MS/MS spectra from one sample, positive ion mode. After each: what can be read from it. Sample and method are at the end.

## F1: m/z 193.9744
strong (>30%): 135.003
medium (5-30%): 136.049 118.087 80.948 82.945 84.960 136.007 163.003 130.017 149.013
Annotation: Likely inorganic or metal-containing ion. A better scan would help confirm this. RT = 19 s

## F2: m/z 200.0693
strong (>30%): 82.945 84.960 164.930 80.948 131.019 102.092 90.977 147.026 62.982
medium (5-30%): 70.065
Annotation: Mass differences fit H3PO4 to 102.092. By mass alone: 70.065 C4H8N+. Commonly read as 70.065 (proline immonium), though other structures fit. RT = 20 s

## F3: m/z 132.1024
strong (>30%): 86.097 [C5H12N+ (CH2O2 lost)]
medium (5-30%): 90.055 [C3H8NO2+ (C3H6 lost)] 88.004 72.937 88.024 113.964 97.010 79.018 56.965 87.100
Annotation: C6H14NO2+; most likely C6H13NO2 as [M+H]+. No structure assigned. Class: Carboxylic acids and derivatives. A better scan would help confirm this. RT = 51 s.
Candidates for C6H13NO2 [M+H]+, with the chance of each: Leucine, CC(C)CC(N)C(=O)O, p=0.45; Isoleucine, CCC(C)C(N)C(=O)O, p=0.07; Norleucine, CCCCC(N)C(=O)O, p=0.03; other, p=0.45

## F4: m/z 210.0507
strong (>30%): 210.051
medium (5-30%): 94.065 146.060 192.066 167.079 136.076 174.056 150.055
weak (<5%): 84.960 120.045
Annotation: Not annotated. RT = 30 s

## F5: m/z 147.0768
strong (>30%): 84.045 [C4H6NO+ (CH5NO2 lost)] 130.050 [C5H8NO3+ (NH3 lost)] 84.081
medium (5-30%): 130.087 72.081 [C4H10N+ (CHNO3 lost)] 76.040 [C2H6NO2+ (C3H5NO lost)] 102.055 [C4H8NO2+ (CH3NO lost)] 103.054 101.071 [C4H9N2O+ (CH2O2 lost)] 58.066 [C3H8N+ (C2H3NO3 lost)]
Annotation: [M+H]+ of C5H10N2O3; best candidate, uncertain: Glutamine, NC(=O)CCC(N)C(=O)O. Class: Carboxylic acids and derivatives. RT = 33 s.
Candidates for C5H10N2O3 [M+H]+, with the chance of each: Glutamine, NC(=O)CCC(N)C(=O)O, p=0.69; other, p=0.31

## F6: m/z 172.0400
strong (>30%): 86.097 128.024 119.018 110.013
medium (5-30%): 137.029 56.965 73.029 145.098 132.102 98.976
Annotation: Tentative composition C5H11NNaO2S+. This ion alone may not settle the call. Some main peaks are unassigned, so the spectrum may be mixed. RT = 19 s

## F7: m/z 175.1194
strong (>30%): 135.003 70.066 [C4H8N+] 175.119 [C6H15N4O2+ precursor] 60.056 116.071 [C5H10NO2+ (CH5N3 lost)]
medium (5-30%): 84.960 130.098 [C5H12N3O+ (CH3NO lost)] 158.093 [C6H12N3O2+ (NH3 lost)] 134.019 136.049
Annotation: [M+H]+ of C6H14N4O2; best candidate, uncertain: Arginine, NC(N)=NCCCC(N)C(=O)O. RT = 18 s.
Candidates for C6H14N4O2 [M+H]+, with the chance of each: Arginine, NC(N)=NCCCC(N)C(=O)O, p=0.65; other, p=0.35

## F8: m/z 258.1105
strong (>30%): 104.107 [C5H14NO+]
medium (5-30%): 258.110 [C8H21NO6P+ precursor] 125.000 [C2H6O4P+] 58.066 [C3H8N+] 190.954 172.943 213.970 184.074 [C5H15NO4P+ (C3H6O2 lost)] 195.960 172.953
Annotation: The ion is C8H21NO6P+. Class: Glycerophospholipids. A better scan would help confirm this. RT = 54 s

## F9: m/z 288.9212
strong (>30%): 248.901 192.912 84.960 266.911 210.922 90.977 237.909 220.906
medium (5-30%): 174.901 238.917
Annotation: Likely inorganic or metal-containing ion. RT = 10 s

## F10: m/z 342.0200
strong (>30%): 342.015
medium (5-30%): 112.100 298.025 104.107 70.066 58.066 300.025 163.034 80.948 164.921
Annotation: By mass alone: 104.107 C5H14NO+, 70.066 C4H8N+, 58.066 C3H8N+. Commonly read as 104.107 (choline), 70.066 (proline immonium), though other structures fit. RT = 49 s

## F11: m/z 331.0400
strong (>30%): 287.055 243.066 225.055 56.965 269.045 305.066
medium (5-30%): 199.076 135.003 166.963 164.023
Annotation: Reads as calcium adduct ion (CaC11H17NO6S+). RT = 35 s

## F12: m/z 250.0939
strong (>30%): 136.062 [C5H6N5+]
medium (5-30%): 250.094 [C10H12N5O3+ precursor] 137.046 [C5H5N4O+] 80.948 137.066
weak (<5%): 118.087 116.071
Annotation: The ion is C10H12N5O3+. RT = 40 s.
Candidates, with the chance of each: Adenosine, Nc1ncnc2c1ncn2C1OC(CO)C(O)C1O as [M+H-H2O]+, p=0.30; Nc1ncnc2c1ncn2C1OC(CO)C=C1O as [M+H]+, p=0.06; Nc1ncnc2c1ncn2C1C=C(O)C(CO)O1 as [M+H]+ (in silico), p=0.04; other, p=0.60

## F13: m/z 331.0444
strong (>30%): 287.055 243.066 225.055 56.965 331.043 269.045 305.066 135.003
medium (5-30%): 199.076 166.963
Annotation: Mass differences fit CO2 to 287.055. RT = 45 s

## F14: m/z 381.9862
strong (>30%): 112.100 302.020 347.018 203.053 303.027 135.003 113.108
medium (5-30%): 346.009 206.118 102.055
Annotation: Mass differences fit HCl to 346.009, HPO3 to 302.020. By mass alone: 113.108 C6H13N2+, 102.055 C4H8NO2+. RT = 46 s

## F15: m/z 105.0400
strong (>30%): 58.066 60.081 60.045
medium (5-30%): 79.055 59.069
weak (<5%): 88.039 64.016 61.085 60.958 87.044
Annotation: No annotation. RT = 33 s

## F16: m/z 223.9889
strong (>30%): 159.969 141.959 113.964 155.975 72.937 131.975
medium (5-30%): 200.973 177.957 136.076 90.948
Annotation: Likely inorganic or metal-containing ion. RT = 79 s

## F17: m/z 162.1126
strong (>30%): 162.113 [C7H16NO3+ precursor] 84.960
medium (5-30%): 72.081 [C4H10N+ (C3H6O3 lost)] 103.039 [C4H7O3+ (C3H9N lost)] 60.081 [C3H10N+] 85.029 [C4H5O2+ (C3H11NO lost)] 102.970 116.071 [C5H10NO2+ (C2H6O lost)] 102.091 [C5H12NO+ (C2H4O2 lost)]
weak (<5%): 143.997
Annotation: The ion is C7H16NO3+. RT = 39 s

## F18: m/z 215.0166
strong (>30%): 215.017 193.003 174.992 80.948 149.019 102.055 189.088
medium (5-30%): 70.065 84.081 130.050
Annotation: No annotation. RT = 25 s

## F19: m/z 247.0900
strong (>30%): 160.061 [C6H10NO4+ (C3H5NO2 lost)] 132.066 [C5H10NO3+] 231.069 107.049 [C7H7O+] 171.066 [C8H11O4+ (CH4N2O2 lost)]
medium (5-30%): 230.139 135.045 [C8H7O2+] 118.087 [C5H12NO2+] 153.055 [C8H9O3+ (CH6N2O3 lost)] 114.055 [C5H8NO2+]
Annotation: C9H15N2O6+; most likely C9H14N2O6 as [M+H]+. No structure assigned. RT = 42 s

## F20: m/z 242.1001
strong (>30%): 242.100 [C9H17NNaO5+ precursor]
medium (5-30%): 203.053 112.037 [C3H7NNaO2+] 224.090 [C9H15NNaO4+ (H2O lost)] 153.053 [C6H10NaO3+ (C3H7NO2 lost)] 127.051
weak (<5%): 112.051 184.980 225.093 80.948
Annotation: Likely pantothenic acid, CC(C)(CO)C(O)C(=O)NCCC(=O)O (C9H17NO5, [M+Na]+). Class: Organooxygen compounds. RT = 30 s.
Candidates for C9H17NO5 [M+Na]+, with the chance of each: pantothenic acid, CC(C)(CO)C(O)C(=O)NCCC(=O)O, p=0.77; CC(C)(CO)C(O)C(=O)OCCC(N)=O, p=0.03; other, p=0.20

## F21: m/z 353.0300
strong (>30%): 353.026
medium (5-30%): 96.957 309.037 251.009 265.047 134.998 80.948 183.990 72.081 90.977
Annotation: Reads as calcium adduct ion (CaC13H12N3O5Na+). RT = 47 s

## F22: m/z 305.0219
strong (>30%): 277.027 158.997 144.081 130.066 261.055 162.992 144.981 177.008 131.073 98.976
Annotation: Likely metal adduct ion. RT = 60 s

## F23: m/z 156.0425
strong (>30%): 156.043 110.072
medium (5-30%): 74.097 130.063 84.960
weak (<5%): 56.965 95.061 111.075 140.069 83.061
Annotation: Tentative composition C5H11KNO2+. This ion alone may not settle the call. RT = 15 s

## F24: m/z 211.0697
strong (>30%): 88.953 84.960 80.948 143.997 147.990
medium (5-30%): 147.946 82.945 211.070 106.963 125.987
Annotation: The ion is C7H12N2NaO4+. This ion alone may not settle the call. Some main peaks are unassigned, so the spectrum may be mixed. RT = 45 s

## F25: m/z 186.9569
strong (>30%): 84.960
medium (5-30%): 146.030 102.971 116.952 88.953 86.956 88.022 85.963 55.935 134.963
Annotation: Likely inorganic or metal-containing ion. RT = 12 s

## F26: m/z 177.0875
strong (>30%): 102.055 [C4H8NO2+ (C2H5NO2 lost)]
medium (5-30%): 56.050 [C3H6N+] 160.076 177.087 [C6H13N2O4+ precursor] 158.038 131.082 [C5H11N2O2+ (CH2O2 lost)] 159.077 [C6H11N2O3+ (H2O lost)] 160.061 [C6H10NO4+ (NH3 lost)] 132.066 [C5H10NO3+ (CH3NO lost)]
weak (<5%): 103.059
Annotation: [M+H]+ of C6H12N2O4; best candidate, uncertain: Ethylenediaminediacetic acid, O=C(O)CNCCNCC(=O)O. RT = 28 s.
Candidates for C6H12N2O4 [M+H]+, with the chance of each: Ethylenediaminediacetic acid, O=C(O)CNCCNCC(=O)O, p=0.59; 2-[2-aminoethyl(carboxymethyl)amino]acetic acid, NCCN(CC(=O)O)CC(=O)O, p=0.11; other, p=0.30

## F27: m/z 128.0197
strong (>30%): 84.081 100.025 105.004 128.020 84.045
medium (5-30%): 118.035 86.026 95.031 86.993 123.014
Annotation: Reads as magnesium adduct ion (MgC3H6NO3+). RT = 14 s

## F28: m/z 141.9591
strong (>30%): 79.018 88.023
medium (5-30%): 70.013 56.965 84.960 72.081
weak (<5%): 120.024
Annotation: Unassigned. RT = 66 s

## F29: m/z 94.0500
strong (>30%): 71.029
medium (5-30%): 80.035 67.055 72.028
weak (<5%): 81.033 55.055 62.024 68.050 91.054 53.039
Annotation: Tentative composition C2H8NO3+. This ion alone may not settle the call. Some main peaks are unassigned, so the spectrum may be mixed. RT = 6 s

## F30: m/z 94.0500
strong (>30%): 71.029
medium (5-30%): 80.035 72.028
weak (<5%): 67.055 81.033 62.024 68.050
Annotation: Tentative composition C2H8NO3+. This ion alone may not settle the call. Some main peaks are unassigned, so the spectrum may be mixed. RT = 62 s

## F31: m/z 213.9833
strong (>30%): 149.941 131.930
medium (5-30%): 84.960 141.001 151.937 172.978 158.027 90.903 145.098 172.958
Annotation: Likely inorganic or metal-containing ion. RT = 78 s

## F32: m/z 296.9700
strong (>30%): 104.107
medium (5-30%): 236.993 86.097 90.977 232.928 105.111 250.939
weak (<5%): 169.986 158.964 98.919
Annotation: Likely inorganic or metal-containing ion. A better scan would help confirm this. RT = 14 s

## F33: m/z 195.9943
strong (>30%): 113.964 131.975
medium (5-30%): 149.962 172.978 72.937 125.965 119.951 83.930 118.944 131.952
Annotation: Likely inorganic or metal-containing ion. RT = 5 s

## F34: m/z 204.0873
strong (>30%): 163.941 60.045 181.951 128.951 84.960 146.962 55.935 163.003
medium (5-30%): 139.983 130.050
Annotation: The ion is C8H14NO5+. A better scan would help confirm this. Some main peaks are unassigned, so the spectrum may be mixed. RT = 10 s

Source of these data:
Sample origin: Mus musculus
MS platform: Q Exactive
Study design: Mice were raised for 10 weeks under normal oxygen or intermittent hypoxia. Blood plasma was profiled by untargeted LC-MS to look for metabolic differences.
Preparation in this study: Blood plasma untargeted LC-MS/MS on a Q Exactive.
Material: blood plasma
Time: 10 weeks
Study: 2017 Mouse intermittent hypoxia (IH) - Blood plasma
